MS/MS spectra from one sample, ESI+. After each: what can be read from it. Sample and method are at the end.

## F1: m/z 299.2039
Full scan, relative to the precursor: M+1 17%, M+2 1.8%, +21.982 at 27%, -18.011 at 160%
67.0541:9[C5H7+] 69.0697:6[C5H9+] 75.0260:70[C3H7S+] 79.0540:9[C6H7+] 81.0697:18[C6H9+] 91.0540:8[C7H7+] 93.0365:100[C3H9OS+] 93.0697:12[C7H9+] 95.0854:14[C7H11+] 97.0645:4 105.0698:9[C8H9+] 107.0855:10[C8H11+] 109.0647:6[C7H9O+] 109.1011:8[C8H13+] 116.0525:15 119.0523:4 119.0855:8[C9H11+] 121.1012:8[C9H13+] 123.0804:3 125.0960:5[C8H13O+] 133.1011:8[C10H13+] 135.1168:5[C10H15+] 137.0959:4[C9H13O+] 147.1169:8[C11H15+] 155.1067:7[C9H15O2+] 169.1221:4[C10H17O2+] 171.0836:4 183.1382:6[C11H19O2+] 185.0999:3 189.1637:5[C14H21+] 199.1148:4 251.1830:7[C16H27S+ (loss of CH4O2)] 253.1618:3 263.1828:36[C17H27S+ (loss of 2 H2O)] 269.1928:8[C16H29OS+ (loss of CH2O)] 281.1934:24[C17H29OS+ (loss of H2O)]
Call: Ion formula probably C17H31O2S+. It comes off at 7.4 min. Collision energy 35.

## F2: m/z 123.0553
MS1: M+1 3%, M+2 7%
53.0385:4[C4H5+ (loss of C2H2N2O)] 55.0542:1 56.9647:18 61.0071:2 67.0541:3[C5H7+ (loss of CN2O)] 68.0113:1 68.0494:1 70.0124:14 74.9754:1 77.0387:1 78.0337:3[C5H4N+ (loss of CH3NO)] 79.0178:26[C5H3O+ (loss of CH4N2)] 79.0541:3 80.0493:45[C5H6N+ (loss of HNCO)] 81.0697:6 88.0230:6 95.0490:2 95.0602:1 95.0853:3 96.0442:16[C5H6NO+ (loss of HCN)] 100.0244:1 106.0287:1 106.0734:1 108.0570:1 111.0552:2 123.0553:100[precursor]
Call: [M+H]+ of C6H6N2O, probably Nicotinamide, NC(=O)c1cccnc1. Class: Pyridines and derivatives. It comes off at 7.4 min. Collision energy 35.
Structure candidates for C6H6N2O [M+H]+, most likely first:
Nicotinamide, NC(=O)c1cccnc1, p=87%
not listed, p=13%

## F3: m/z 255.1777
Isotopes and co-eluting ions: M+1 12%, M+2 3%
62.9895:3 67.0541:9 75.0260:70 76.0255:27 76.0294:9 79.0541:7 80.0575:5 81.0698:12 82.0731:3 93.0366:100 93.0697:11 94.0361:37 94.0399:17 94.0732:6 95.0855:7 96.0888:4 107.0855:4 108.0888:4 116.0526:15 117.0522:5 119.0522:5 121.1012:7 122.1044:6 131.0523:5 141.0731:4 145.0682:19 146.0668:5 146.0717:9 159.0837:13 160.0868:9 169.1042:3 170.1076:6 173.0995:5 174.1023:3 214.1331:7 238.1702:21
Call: Small ions: 121.1012 C9H13+, 95.0855 C7H11+, 93.0697 C7H9+, 81.0698 C6H9+, 79.0541 C6H7+, 67.0541 C5H7+. Formula: undetermined. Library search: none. It comes off at 7.4 min. Collision energy 35.

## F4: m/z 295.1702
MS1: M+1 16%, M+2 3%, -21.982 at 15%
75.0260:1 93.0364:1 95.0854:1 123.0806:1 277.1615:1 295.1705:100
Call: Reads as siloxane background ion. This scan alone may not settle the call. It comes off at 7.4 min. Collision energy 35.

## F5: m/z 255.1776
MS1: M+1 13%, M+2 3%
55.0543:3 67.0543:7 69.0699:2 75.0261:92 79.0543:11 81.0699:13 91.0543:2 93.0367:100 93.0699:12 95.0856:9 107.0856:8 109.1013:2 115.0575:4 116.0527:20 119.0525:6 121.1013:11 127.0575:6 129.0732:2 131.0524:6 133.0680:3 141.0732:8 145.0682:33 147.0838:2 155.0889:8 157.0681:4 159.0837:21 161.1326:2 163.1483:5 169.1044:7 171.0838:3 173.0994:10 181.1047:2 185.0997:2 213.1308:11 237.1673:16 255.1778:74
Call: Losses from the precursor: H2O to 237.1673, C3H6 to 213.1308. Ranked ion formulas (unconfirmed): C15H27OS+ (score 0.89, explains 94%). Under C15H27OS+: main product ions: 237.1673 C15H25S+, 213.1308 C12H21OS+, 173.0994 C9H17OS+, 169.1044 C10H17S+, 163.1483 C12H19+, 159.0837 C8H15OS+, 157.0681 C8H13OS+, 155.0889 C9H15S+, 145.0682 C7H13OS+, 141.0732 C8H13S+, 131.0524 C6H11OS+, 127.0575 C7H11S+, 121.1013 C9H13+, 119.0525 C5H11OS+, 107.0856 C8H11+, 95.0856 C7H11+, 93.0699 C7H9+, 93.0367 C3H9OS+, 81.0699 C6H9+, 79.0543 C6H7+, 75.0261 C3H7S+, 67.0543 C5H7+. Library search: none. It comes off at 7.5 min. Collision energy 35.

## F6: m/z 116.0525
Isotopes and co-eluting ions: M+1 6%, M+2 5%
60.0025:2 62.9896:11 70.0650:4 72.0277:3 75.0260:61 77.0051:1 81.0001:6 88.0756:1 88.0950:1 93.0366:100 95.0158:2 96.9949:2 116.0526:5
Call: Probably not a sample metabolite as such: aluminium adduct ion, AlC3H9N2O+. It comes off at 7.4 min. Collision energy 35.

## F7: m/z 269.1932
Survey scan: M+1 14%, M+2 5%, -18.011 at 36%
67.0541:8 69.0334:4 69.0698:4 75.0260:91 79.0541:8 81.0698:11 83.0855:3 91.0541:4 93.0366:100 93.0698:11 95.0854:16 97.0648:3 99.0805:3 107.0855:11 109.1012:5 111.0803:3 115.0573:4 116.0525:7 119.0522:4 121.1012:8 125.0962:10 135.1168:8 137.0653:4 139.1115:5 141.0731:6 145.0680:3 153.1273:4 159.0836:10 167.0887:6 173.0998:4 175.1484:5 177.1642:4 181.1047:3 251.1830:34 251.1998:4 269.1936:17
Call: Losses from the precursor: H2O to 251.1830. Ranked ion formulas (unconfirmed): C16H29OS+ (score 0.84, explains 96%). Under C16H29OS+: peaks explained: 251.1830 C16H27S+, 177.1642 C13H21+, 175.1484 C13H19+, 167.0887 C10H15S+, 159.0836 C8H15OS+, 141.0731 C8H13S+, 139.1115 C9H15O+, 135.1168 C10H15+, 125.0962 C8H13O+, 121.1012 C9H13+, 109.1012 C8H13+, 107.0855 C8H11+, 95.0854 C7H11+, 93.0698 C7H9+, 93.0366 C3H9OS+, 81.0698 C6H9+, 79.0541 C6H7+, 75.0260 C3H7S+, 69.0698 C5H9+, 69.0334 C4H5O+, 67.0541 C5H7+. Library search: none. It comes off at 7.4 min. Collision energy 35.

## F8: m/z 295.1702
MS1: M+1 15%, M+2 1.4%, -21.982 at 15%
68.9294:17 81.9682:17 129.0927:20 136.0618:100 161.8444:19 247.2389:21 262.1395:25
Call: Reads as siloxane background ion. This scan alone may not settle the call. It comes off at 7.4 min. Collision energy 35.

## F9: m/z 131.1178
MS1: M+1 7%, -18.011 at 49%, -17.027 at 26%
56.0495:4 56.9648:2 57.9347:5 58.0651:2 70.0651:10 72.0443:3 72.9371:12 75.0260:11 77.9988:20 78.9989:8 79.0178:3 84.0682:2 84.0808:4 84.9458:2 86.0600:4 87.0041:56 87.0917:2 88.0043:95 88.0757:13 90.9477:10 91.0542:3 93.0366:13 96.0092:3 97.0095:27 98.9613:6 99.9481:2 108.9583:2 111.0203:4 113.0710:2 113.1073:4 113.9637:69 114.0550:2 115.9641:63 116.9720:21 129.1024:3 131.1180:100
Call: Ion formula probably C6H15N2O+. May be an in-source fragment. Much of the strong signal is not assigned to this ion. It comes off at 7.4 min. Collision energy 35.

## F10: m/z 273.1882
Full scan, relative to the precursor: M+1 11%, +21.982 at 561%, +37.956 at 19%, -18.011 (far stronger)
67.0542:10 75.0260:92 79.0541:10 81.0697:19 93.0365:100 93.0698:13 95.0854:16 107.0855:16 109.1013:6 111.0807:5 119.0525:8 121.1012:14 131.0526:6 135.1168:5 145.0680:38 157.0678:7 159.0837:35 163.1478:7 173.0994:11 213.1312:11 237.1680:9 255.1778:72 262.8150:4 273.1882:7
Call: Losses from the precursor: H2O to 255.1778. Ranked ion formulas (unconfirmed): C15H29O2S+ (score 0.89, explains 97%). Under C15H29O2S+: fragment formulas: 255.1778 C15H27OS+, 237.1680 C15H25S+, 213.1312 C12H21OS+, 173.0994 C9H17OS+, 163.1478 C12H19+, 159.0837 C8H15OS+, 157.0678 C8H13OS+, 145.0680 C7H13OS+, 135.1168 C10H15+, 131.0526 C6H11OS+, 121.1012 C9H13+, 119.0525 C5H11OS+, 111.0807 C7H11O+, 109.1013 C8H13+, 107.0855 C8H11+, 95.0854 C7H11+, 93.0698 C7H9+, 93.0365 C3H9OS+, 81.0697 C6H9+, 79.0541 C6H7+, 75.0260 C3H7S+, 67.0542 C5H7+. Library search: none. It comes off at 7.4 min. Collision energy 35.

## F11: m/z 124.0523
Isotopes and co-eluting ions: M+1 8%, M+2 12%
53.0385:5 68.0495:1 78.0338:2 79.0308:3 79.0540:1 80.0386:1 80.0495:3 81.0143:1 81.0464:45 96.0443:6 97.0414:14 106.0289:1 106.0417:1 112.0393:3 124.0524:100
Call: Losses from the precursor: HCN to 97.0414, HNCO to 81.0464. Small ions: 96.0443 C5H6NO+, 80.0495 C5H6N+, 53.0385 C4H5+. Ranked ion formulas (unconfirmed): C3H11NO2P+ (score 0.21, explains 51%). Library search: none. It comes off at 7.4 min. Collision energy 35.

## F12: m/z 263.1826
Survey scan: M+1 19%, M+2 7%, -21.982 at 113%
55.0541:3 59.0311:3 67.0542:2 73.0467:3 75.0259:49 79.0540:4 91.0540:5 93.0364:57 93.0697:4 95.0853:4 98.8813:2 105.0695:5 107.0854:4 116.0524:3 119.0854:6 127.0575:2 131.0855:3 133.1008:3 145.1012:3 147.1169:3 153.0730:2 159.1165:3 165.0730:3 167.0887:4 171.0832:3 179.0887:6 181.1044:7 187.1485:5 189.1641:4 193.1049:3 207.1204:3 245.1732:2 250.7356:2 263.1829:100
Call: Small ions: 159.1165 C12H15+, 147.1169 C11H15+, 145.1012 C11H13+, 133.1008 C10H13+, 131.0855 C10H11+, 119.0854 C9H11+, 107.0854 C8H11+, 105.0695 C8H9+, 95.0853 C7H11+, 93.0697 C7H9+, 91.0540 C7H7+, 79.0540 C6H7+, 55.0541 C4H7+. Formula: undetermined. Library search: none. It comes off at 7.4 min. Collision energy 35.

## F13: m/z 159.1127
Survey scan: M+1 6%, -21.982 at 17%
55.9343:2 56.0493:2 58.0650:2 62.9894:1 70.0649:11[C4H8N+ (loss of C3H7NO2)] 72.0442:4 72.0808:1 73.0282:2 75.0259:9 76.9330:2 84.0806:4[C5H10N+ (loss of C2H5NO2)] 86.0601:1 87.0916:1 88.0755:15[C4H10NO+ (loss of C3H5NO)] 93.0364:15 94.9435:1 98.0599:4 113.0708:1 113.1070:5[C6H13N2+ (loss of CH2O2)] 114.0546:2 114.9713:2 116.0703:2 117.9594:2 129.0698:2 129.1020:2 131.0857:1 131.1177:100[C6H15N2O+ (loss of CO)] 135.9454:1 141.1022:1 159.1126:26[precursor]
Call: [M+H]+ of C7H14N2O2, probably 4-(2-hydroxyethyl)piperazine-1-carbaldehyde, O=CN1CCN(CCO)CC1. Class: Diazinanes. It comes off at 7.4 min. Collision energy 35.
Structure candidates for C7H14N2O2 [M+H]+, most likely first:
4-(2-hydroxyethyl)piperazine-1-carbaldehyde, O=CN1CCN(CCO)CC1, p=72%
1-(2-hydroxyethyl)-3-methylpiperazin-2-one, CC1NCCN(CCO)C1=O, p=3%
not listed, p=25%

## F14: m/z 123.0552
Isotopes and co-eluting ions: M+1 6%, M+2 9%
51.0230:1 53.0385:6[C4H5+ (loss of C2H2N2O)] 55.0542:1 56.9647:19 61.0072:1 67.0541:3[C5H7+ (loss of CN2O)] 68.0008:1 68.0494:1 70.0125:13 78.0337:3[C5H4N+ (loss of CH3NO)] 79.0178:24[C5H3O+ (loss of CH4N2)] 79.0541:2 80.0494:43[C5H6N+ (loss of HNCO)] 81.0698:6 88.0231:7 95.0490:2 95.0603:2 95.0854:2 96.0443:16[C5H6NO+ (loss of HCN)] 100.0242:2 105.0447:1 105.0700:1 106.0287:1 106.0733:1 107.0493:1 108.0569:1 111.0552:1 123.0553:100[precursor]
Call: [M+H]+ of C6H6N2O, probably Nicotinamide, NC(=O)c1cccnc1. Class: Pyridines and derivatives. It comes off at 7.4 min. Collision energy 35.
Structure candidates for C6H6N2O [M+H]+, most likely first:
Nicotinamide, NC(=O)c1cccnc1, p=87%
not listed, p=13%

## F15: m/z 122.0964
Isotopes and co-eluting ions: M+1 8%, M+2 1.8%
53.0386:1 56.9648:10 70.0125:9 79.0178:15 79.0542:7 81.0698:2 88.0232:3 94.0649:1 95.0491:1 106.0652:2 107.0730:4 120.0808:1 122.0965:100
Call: Ion C8H12N+, likely [M+H]+ of C8H11N; structure open. It comes off at 7.4 min. Collision energy 35.

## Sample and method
Source: Homo sapiens
Mass spectrometer: Thermo Orbitrap Fusion Lumos Tribrid
Method: reversed-phase positive mode
Material: pre-infusion CD19 CAR-T cells
Clinical group: leukemia
Sample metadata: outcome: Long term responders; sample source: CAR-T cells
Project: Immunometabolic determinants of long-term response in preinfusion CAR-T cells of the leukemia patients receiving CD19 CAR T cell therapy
